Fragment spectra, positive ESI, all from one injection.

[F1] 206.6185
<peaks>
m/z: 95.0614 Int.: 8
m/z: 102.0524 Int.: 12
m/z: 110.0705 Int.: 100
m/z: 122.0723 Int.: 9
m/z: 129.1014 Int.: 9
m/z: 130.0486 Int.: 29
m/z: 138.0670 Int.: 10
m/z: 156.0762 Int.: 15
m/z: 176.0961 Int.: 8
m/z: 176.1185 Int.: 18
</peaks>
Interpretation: No formula scored well. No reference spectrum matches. RT 0.8 min.

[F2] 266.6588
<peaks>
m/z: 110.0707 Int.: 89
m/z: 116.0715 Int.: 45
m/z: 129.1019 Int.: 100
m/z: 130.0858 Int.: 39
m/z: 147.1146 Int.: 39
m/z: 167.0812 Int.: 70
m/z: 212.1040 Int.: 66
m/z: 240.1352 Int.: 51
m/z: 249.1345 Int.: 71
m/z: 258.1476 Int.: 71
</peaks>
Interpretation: No formula scored well. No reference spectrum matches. RT 0.8 min.

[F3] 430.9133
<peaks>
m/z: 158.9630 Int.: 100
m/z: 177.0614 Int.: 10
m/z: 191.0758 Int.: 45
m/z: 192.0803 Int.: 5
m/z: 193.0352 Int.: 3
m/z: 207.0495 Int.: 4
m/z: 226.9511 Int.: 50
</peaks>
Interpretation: Likely salt cluster ion: C6O6F9Na4+. RT 0.9 min.

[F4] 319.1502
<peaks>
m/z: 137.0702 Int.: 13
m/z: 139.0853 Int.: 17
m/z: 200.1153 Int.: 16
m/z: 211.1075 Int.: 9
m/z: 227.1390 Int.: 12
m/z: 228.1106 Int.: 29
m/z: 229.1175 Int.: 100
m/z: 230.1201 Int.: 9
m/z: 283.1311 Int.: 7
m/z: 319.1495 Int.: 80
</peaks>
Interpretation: Low-mass fragments fit 137.0702 C7H9N2O+. Formula candidates: C13H23N2O7+ (score 0.08, explains 55%). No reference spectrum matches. RT 1.0 min.

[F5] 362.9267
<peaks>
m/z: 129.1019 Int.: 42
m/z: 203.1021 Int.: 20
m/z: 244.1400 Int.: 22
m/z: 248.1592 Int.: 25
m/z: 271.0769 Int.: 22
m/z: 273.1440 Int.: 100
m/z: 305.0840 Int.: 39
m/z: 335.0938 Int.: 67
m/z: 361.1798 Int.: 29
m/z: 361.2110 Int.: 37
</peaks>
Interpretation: Likely salt cluster ion: C5HO6F6Na4+. A better scan would help confirm this. RT 1.0 min.

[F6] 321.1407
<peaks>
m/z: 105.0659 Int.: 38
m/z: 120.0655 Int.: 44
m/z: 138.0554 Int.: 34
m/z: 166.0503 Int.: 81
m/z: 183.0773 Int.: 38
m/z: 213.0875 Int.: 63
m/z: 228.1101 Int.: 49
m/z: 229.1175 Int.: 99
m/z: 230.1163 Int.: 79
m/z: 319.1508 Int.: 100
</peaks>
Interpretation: Low-mass fragments fit 120.0655 C4H10NO3+. No formula scored well. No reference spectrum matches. RT 1.0 min.

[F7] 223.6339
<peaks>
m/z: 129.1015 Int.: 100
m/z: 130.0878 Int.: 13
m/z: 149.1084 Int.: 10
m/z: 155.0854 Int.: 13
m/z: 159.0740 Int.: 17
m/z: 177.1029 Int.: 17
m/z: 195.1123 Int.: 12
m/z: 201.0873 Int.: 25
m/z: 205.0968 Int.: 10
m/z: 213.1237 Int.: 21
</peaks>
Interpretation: No formula scored well. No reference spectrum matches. RT 1.0 min.

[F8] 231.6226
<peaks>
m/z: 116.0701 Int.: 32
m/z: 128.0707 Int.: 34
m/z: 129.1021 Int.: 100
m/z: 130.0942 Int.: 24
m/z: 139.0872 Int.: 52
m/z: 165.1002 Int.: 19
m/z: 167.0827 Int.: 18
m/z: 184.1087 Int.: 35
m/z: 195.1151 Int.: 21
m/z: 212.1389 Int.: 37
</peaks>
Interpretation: No formula scored well. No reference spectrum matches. RT 1.0 min.

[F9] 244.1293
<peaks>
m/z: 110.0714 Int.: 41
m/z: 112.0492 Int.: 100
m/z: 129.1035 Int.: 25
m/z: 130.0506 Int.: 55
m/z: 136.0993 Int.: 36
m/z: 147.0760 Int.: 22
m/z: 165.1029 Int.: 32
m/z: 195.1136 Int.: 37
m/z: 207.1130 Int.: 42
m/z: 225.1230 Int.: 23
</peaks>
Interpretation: Composition C10H18N3O4+; not identified further. A better scan would help confirm this. RT 1.0 min.

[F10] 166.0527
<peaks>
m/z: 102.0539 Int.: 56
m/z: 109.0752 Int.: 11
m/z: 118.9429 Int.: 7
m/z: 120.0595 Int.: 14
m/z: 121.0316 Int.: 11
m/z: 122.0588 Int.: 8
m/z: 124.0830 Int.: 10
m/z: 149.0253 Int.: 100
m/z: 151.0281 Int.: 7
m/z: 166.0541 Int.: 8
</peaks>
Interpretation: Tentatively Methionine sulfoxide, C[S+]([O-])CCC(N)C(=O)O (C5H11NO3S, [M+H]+). RT 1.1 min.
Annotated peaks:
- 166.0541 = C5H12NO3S+ precursor
- 149.0253 = C5H9O3S+
- 121.0316 = C4H9O2S+
- 102.0539 = C4H8NO2+
Structure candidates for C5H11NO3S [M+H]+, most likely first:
- Methionine sulfoxide, C[S+]([O-])CCC(N)C(=O)O 51%
- 2-amino-4-methylsulfanyloxybutanoic acid, CSOCCC(N)C(=O)O 3%
- something else 46%

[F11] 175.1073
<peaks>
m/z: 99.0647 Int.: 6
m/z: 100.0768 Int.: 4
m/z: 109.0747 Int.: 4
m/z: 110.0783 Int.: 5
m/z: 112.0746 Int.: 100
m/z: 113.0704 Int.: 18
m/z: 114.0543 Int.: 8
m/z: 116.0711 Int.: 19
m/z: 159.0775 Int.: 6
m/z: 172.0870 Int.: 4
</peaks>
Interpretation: Ion formula probably C7H15N2O3+. A better scan would help confirm this. RT 1.1 min.
Annotated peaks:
- 114.0543 = C5H8NO2+
- 113.0704 = C5H9N2O+
- 112.0746 = C6H10NO+
- 109.0747 = C6H9N2+

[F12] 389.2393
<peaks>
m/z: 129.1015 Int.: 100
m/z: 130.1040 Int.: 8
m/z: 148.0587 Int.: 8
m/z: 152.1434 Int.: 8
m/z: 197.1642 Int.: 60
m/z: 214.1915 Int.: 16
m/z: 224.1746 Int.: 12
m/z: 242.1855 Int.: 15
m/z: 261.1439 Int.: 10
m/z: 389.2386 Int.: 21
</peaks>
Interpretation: Tentatively Lys-Ile-Glu, CCC(C)C(NC(=O)C(N)CCCCN)C(=O)NC(CCC(=O)O)C(=O)O or a related isomer (C17H32N4O6, [M+H]+). Class: Polypeptides. RT 1.2 min.
Annotated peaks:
- 389.2386 = C17H33N4O6+ precursor
- 261.1439 = C11H21N2O5+
- 242.1855 = C12H24N3O2+
- 224.1746 = C12H22N3O+
- 197.1642 = C11H21N2O+
- 152.1434 = C10H18N+
- 129.1015 = C6H13N2O+
Structure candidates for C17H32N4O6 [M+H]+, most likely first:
- Lys-Leu-Glu, CC(C)CC(NC(=O)C(N)CCCCN)C(=O)NC(CCC(=O)O)C(=O)O 8%
- Lys-Ile-Glu, CCC(C)C(NC(=O)C(N)CCCCN)C(=O)NC(CCC(=O)O)C(=O)O 6%
- something else 86%

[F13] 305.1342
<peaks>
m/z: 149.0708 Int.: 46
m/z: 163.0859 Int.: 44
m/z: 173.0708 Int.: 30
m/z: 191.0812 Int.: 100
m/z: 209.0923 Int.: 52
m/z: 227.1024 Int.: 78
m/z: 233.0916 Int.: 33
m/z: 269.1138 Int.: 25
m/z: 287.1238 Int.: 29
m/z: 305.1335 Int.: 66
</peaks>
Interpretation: [M+H]+ of C12H20N2O7; probably Deoxyfructosazine, OCC(O)C(O)Cc1cnc(C(O)C(O)C(O)CO)cn1 or a near isomer. Class: Diazines. RT 1.2 min.
Annotated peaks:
- 305.1335 = C12H21N2O7+ precursor
- 233.0916 = C12H13N2O3+
- 227.1024 = C10H15N2O4+
- 191.0812 = C10H11N2O2+
- 173.0708 = C10H9N2O+
- 163.0859 = C9H11N2O+
- 149.0708 = C8H9N2O+
Structure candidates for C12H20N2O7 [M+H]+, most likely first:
- Deoxyfructosazine, OCC(O)C(O)Cc1cnc(C(O)C(O)C(O)CO)cn1 19%
- OCC(O)C(O)Cc1cncc(C(O)C(O)C(O)CO)n1 12%
- something else 69%

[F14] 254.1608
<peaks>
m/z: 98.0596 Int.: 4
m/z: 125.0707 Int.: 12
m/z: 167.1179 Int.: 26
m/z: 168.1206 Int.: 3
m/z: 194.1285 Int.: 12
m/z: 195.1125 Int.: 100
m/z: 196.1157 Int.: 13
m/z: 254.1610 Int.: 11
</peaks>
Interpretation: Tentatively Verpacamide A, NC(N)=NCCCC1NC(=O)C2CCCN2C1=O or a related isomer (C11H19N5O2, [M+H]+). RT 1.3 min.
Annotated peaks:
- 254.1610 = C11H20N5O2+ precursor
- 195.1125 = C10H15N2O2+
- 194.1285 = C10H16N3O+
- 167.1179 = C9H15N2O+
- 125.0707 = C6H9N2O+
- 98.0596 = C5H8NO+
Structure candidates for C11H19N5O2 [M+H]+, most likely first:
- Verpacamide A, NC(N)=NCCCC1NC(=O)C2CCCN2C1=O 59%
- something else 41%

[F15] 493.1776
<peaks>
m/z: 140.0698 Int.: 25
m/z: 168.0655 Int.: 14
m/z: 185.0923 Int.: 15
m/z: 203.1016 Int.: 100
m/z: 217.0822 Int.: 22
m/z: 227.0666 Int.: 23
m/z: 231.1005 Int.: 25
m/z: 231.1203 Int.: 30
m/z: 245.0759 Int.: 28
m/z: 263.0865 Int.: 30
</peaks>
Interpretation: Ion C18H29N4O12+, likely [M+H]+ of C18H28N4O12; structure open. A better scan would help confirm this. RT 1.4 min.
Annotated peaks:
- 263.0865 = C9H15N2O7+
- 245.0759 = C9H13N2O6+
- 231.1005 = C14H15O3+
- 203.1016 = C8H15N2O4+
- 168.0655 = C8H10NO3+
- 140.0698 = C7H10NO2+
Structure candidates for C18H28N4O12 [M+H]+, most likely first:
- CC(O)C(N)C(=O)NC(CCC(=O)O)C(=O)NC(CC(=O)O)C(=O)NC(CCC(=O)O)C(=O)O (in silico) 10%
- something else 90%

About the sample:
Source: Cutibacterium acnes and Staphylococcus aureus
Instrument: maXis
Study design: Cutibacterium acnes and Staphylococcus aureus skin bacteria were grown alone and together in BHI medium under anaerobic conditions for several days. Culture supernatants were profiled by LC-MS/MS to find metabolites changed by coculture, alongside medium and analysis blanks.
Strain: KPA171202 and JE2
Time: day 10
Material: culture supernatant
Medium: BHI broth, anaerobic
Treatment: coculture
Extract: methanol-water (4:1)
Project: C.acnes and S.aureus BHI coculture
Tags: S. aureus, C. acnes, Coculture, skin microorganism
